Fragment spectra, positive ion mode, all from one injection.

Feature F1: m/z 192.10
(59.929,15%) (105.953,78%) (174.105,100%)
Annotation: Likely inorganic or metal-containing ion. This scan alone may not settle the call. (p = 0.78). tR 1128 s.

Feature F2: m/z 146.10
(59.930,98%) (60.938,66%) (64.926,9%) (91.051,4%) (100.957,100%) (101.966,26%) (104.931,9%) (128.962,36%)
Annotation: Likely inorganic or metal-containing ion. (p = 0.80). tR 1128 s.

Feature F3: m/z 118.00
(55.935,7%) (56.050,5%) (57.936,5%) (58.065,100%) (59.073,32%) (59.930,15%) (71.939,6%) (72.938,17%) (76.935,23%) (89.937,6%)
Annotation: Likely inorganic or metal-containing ion. This scan alone may not settle the call. (p = 0.78). tR 1128 s.

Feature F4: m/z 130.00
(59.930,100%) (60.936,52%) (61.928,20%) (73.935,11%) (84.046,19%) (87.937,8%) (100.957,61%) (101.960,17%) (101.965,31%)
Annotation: Likely inorganic or metal-containing ion. (p = 0.80). tR 1128 s.

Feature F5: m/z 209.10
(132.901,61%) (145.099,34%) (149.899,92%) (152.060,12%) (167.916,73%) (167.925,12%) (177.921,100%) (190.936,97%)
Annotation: Likely inorganic or metal-containing ion. This scan alone may not settle the call. (p = 0.78). tR 1129 s.

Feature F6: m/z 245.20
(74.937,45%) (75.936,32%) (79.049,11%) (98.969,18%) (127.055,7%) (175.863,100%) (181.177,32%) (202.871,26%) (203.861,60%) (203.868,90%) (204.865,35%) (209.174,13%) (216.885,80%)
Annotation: Likely inorganic or metal-containing ion. This scan alone may not settle the call. (p = 0.78). tR 1129 s.

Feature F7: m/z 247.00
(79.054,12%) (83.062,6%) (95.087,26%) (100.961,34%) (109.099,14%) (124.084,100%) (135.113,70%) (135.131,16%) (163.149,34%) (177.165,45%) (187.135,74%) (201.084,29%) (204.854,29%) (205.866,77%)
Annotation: Likely inorganic or metal-containing ion. This scan alone may not settle the call. (p = 0.78). tR 1129 s.

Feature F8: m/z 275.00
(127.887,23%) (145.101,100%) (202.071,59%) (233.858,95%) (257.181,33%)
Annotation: Likely inorganic or metal-containing ion. This scan alone may not settle the call. (p = 0.78). tR 1129 s.

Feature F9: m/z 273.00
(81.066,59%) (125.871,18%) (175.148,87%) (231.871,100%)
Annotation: Likely inorganic or metal-containing ion. This scan alone may not settle the call. (p = 0.78). tR 1129 s.

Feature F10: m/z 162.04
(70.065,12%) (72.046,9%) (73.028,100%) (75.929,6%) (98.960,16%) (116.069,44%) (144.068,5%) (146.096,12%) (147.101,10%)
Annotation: By mass alone: 73.028 C3H5O2+. No formula scored well. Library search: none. tR 1129 s.

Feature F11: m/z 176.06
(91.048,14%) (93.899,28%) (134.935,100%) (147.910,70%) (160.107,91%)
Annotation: Likely inorganic or metal-containing ion. This scan alone may not settle the call. (p = 0.78). tR 1130 s.

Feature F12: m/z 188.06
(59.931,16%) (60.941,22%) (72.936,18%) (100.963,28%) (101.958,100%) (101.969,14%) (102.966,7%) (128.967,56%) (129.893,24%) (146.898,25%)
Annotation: Likely inorganic or metal-containing ion. This scan alone may not settle the call. (p = 0.78). tR 1130 s.

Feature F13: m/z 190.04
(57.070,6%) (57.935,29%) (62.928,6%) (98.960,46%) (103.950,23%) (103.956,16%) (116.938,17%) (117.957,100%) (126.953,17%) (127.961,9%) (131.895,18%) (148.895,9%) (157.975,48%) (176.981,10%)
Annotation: Likely inorganic or metal-containing ion. This scan alone may not settle the call. (p = 0.78). tR 1130 s.

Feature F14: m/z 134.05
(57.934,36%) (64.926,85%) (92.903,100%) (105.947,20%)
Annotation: Likely inorganic or metal-containing ion. (p = 0.80). tR 1130 s.

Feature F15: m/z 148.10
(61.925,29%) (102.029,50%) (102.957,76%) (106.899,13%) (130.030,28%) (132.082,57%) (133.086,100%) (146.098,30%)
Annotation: Likely inorganic or metal-containing ion. This scan alone may not settle the call. (p = 0.78). tR 1130 s.

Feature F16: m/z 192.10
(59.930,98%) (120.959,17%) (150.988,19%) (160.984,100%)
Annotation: Likely inorganic or metal-containing ion. This scan alone may not settle the call. (p = 0.78). tR 1130 s.

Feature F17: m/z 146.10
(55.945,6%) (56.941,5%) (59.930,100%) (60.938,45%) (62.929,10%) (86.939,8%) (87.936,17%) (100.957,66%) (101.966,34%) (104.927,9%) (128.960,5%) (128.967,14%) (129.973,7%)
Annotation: Likely inorganic or metal-containing ion. (p = 0.80). tR 1130 s.

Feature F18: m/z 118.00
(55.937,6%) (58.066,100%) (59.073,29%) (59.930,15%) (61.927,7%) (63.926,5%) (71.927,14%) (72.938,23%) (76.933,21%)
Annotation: Likely inorganic or metal-containing ion. This scan alone may not settle the call. (p = 0.78). tR 1131 s.

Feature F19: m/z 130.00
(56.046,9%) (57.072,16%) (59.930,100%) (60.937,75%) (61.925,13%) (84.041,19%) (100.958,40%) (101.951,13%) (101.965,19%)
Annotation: Likely inorganic or metal-containing ion. (p = 0.80). tR 1131 s.

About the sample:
Species: Mus musculus
MS platform: ABI Sciex 5600 TripleTOF
Sample metadata: treatment: none (chow diet); material: serum; genotype: Ahr heterozygous (Ahr+/-); chromatography: Reversed phase; ACQUITY UPLC BEH C18 (100 x 2.1mm,1.7um)
Dataset: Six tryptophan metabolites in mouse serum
